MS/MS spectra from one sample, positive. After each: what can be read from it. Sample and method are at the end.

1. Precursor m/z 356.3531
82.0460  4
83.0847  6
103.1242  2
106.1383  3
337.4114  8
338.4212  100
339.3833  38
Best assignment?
Ion formula C22H46NO2+; adduct and structure open. Much of the strong signal is not assigned to this ion. Eluted at 18.0 min.

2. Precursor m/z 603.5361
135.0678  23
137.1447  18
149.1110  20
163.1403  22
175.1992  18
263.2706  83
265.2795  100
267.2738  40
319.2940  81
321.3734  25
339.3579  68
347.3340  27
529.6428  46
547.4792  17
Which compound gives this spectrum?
Tentative composition C39H71O4+. Much of the strong signal is not assigned to this ion. Eluted at 17.6 min.

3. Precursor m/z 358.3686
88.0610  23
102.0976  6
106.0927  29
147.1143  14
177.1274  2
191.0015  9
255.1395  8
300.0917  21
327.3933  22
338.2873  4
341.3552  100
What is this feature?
Tentative composition C22H48NO2+. Much of the strong signal is not assigned to this ion. Eluted at 17.5 min.

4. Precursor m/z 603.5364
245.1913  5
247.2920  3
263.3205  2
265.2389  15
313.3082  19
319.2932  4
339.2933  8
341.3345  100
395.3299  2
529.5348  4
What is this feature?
Ion formula C39H71O4+; adduct and structure open. This scan alone may not settle the call. Much of the strong signal is not assigned to this ion. Eluted at 17.9 min.

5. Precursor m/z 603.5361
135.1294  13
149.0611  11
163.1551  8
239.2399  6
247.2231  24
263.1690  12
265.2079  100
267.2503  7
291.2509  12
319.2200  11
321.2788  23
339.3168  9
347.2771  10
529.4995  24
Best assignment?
Tentative composition C39H71O4+. Much of the strong signal is not assigned to this ion. Eluted at 17.4 min.

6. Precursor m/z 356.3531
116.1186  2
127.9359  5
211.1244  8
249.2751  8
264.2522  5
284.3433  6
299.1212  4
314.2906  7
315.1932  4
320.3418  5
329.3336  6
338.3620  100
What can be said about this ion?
Ion formula C22H46NO2+; adduct and structure open. Much of the strong signal is not assigned to this ion. Eluted at 17.7 min.

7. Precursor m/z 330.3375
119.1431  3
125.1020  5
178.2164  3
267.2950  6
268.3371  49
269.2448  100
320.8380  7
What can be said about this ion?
Tentative composition C20H44NO2+. Much of the strong signal is not assigned to this ion. Eluted at 18.0 min.

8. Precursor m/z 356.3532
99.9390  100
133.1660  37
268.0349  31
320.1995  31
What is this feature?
Ion formula C22H46NO2+; adduct and structure open. Eluted at 17.8 min.

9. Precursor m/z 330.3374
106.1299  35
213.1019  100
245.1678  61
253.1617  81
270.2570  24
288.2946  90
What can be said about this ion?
Tentative composition C20H44NO2+. Much of the strong signal is not assigned to this ion. Eluted at 17.6 min.

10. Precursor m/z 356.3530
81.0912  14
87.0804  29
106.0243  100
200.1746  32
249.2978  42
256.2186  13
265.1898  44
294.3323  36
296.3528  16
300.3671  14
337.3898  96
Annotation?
Tentative composition C22H46NO2+. Much of the strong signal is not assigned to this ion. Eluted at 18.1 min.

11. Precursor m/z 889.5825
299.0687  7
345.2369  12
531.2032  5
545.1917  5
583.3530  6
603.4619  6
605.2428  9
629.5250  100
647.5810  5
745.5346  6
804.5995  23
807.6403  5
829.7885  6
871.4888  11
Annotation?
Tentative composition C47H86O13P+. This scan alone may not settle the call. Eluted at 18.0 min.

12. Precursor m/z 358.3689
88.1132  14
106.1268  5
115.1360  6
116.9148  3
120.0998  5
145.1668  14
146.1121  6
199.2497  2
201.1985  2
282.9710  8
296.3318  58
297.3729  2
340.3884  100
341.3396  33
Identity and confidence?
Ion formula C22H48NO2+; adduct and structure open. Eluted at 18.0 min.

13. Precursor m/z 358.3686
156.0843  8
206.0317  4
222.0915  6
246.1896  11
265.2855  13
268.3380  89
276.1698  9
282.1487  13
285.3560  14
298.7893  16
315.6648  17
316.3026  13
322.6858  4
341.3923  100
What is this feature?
Tentative composition C22H48NO2+. Much of the strong signal is not assigned to this ion. Eluted at 18.3 min.

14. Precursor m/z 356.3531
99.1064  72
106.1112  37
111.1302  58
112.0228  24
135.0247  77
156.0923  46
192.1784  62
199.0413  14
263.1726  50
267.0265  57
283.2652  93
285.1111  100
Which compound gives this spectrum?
Tentative composition C22H46NO2+. Much of the strong signal is not assigned to this ion. Eluted at 18.3 min.

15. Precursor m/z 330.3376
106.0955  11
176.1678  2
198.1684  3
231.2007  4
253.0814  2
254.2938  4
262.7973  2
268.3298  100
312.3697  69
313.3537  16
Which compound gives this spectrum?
Tentative composition C20H44NO2+. Much of the strong signal is not assigned to this ion. Eluted at 17.9 min.

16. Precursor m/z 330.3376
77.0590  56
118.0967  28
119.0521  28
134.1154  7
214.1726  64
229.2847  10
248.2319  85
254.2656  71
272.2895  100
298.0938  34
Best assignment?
Tentative composition C20H44NO2+. Much of the strong signal is not assigned to this ion. Eluted at 17.7 min.

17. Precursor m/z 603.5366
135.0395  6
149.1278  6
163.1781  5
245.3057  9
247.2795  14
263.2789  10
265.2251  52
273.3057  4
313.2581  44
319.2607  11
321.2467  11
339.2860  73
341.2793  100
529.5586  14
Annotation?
Tentative composition C39H71O4+. This scan alone may not settle the call. Much of the strong signal is not assigned to this ion. Eluted at 17.7 min.

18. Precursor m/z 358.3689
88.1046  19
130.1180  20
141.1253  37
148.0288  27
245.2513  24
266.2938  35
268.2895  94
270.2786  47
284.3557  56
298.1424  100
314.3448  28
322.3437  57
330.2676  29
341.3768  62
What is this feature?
Tentative composition C22H48NO2+. Eluted at 17.8 min.

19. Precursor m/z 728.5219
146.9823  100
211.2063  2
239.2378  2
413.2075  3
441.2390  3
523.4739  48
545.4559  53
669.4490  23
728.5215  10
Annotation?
C38H76NNaO8P+; most likely C38H76NO8P as [M+Na]+. No structure assigned. Eluted at 18.3 min.
Fragment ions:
  m/z 728.5215 C38H76NNaO8P+ (precursor)
  m/z 669.4490 C35H67NaO8P+ (C3H9N lost)
  m/z 523.4739 C33H63O4+
  m/z 146.9823 C2H5NaO4P+

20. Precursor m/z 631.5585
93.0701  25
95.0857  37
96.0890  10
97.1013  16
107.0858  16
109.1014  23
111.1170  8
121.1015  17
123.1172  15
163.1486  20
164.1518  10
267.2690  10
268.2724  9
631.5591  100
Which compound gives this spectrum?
Low-mass fragments fit 163.1486 C12H19+, 123.1172 C9H15+, 121.1015 C9H13+, 111.1170 C8H15+, 109.1014 C8H13+, 107.0858 C8H11+, 97.1013 C7H13+, 95.0857 C7H11+, 93.0701 C7H9+. Eluted at 18.1 min.

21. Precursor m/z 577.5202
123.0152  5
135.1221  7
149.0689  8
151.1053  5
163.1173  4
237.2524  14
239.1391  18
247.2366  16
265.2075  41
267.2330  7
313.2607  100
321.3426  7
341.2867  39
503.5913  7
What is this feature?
Tentative composition C37H69O4+. Much of the strong signal is not assigned to this ion. Eluted at 17.5 min.

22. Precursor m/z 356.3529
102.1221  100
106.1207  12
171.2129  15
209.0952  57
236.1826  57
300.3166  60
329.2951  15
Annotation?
Ion formula C22H46NO2+; adduct and structure open. Much of the strong signal is not assigned to this ion. Eluted at 17.4 min.

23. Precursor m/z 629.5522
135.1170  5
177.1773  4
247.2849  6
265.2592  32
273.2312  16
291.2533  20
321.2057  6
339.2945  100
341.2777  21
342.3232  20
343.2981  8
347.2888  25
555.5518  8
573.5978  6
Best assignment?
Tentative composition C41H73O4+. Much of the strong signal is not assigned to this ion. Eluted at 17.8 min.

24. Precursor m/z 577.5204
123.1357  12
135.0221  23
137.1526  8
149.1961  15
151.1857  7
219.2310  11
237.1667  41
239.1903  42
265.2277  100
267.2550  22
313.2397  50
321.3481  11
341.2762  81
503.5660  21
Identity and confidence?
Tentative composition C37H69O4+. This scan alone may not settle the call. Much of the strong signal is not assigned to this ion. Eluted at 17.7 min.

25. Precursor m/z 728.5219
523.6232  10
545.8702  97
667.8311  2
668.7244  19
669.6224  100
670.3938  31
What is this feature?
Ion formula C38H76NNaO8P+; adduct and structure open. This scan alone may not settle the call. Much of the strong signal is not assigned to this ion. Eluted at 18.3 min.

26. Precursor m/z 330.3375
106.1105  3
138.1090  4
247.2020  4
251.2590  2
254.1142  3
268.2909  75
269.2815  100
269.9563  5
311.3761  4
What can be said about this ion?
Tentative composition C20H44NO2+. Eluted at 18.2 min.

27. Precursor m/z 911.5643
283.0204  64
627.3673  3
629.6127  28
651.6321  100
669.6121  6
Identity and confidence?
C47H85NaO13P+; most likely C47H85O13P as [M+Na]+. No structure assigned. Eluted at 18.0 min.
Fragment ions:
  m/z 651.6321 C42H83O4+
  m/z 283.0204 C6H13NaO9P+

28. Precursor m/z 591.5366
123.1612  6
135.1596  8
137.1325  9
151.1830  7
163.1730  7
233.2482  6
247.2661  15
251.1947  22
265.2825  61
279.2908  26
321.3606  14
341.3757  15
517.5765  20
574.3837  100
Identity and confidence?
Tentative composition C38H71O4+. This scan alone may not settle the call. Much of the strong signal is not assigned to this ion. Eluted at 17.9 min.

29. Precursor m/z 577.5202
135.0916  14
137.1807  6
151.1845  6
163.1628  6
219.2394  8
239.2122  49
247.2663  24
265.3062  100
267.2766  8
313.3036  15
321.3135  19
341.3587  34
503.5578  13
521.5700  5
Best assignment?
Ion formula C37H69O4+; adduct and structure open. This scan alone may not settle the call. Much of the strong signal is not assigned to this ion. Eluted at 17.4 min.

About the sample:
Sample origin: Homo sapiens
MS platform: LTQ Orbitrap Velos
Study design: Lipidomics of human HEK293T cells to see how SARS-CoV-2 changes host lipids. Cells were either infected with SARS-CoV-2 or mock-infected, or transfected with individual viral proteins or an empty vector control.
Strain: HEK293T
Time: 48 h
Treatment: viral protein NSP4 plasmid
Material: cells
Data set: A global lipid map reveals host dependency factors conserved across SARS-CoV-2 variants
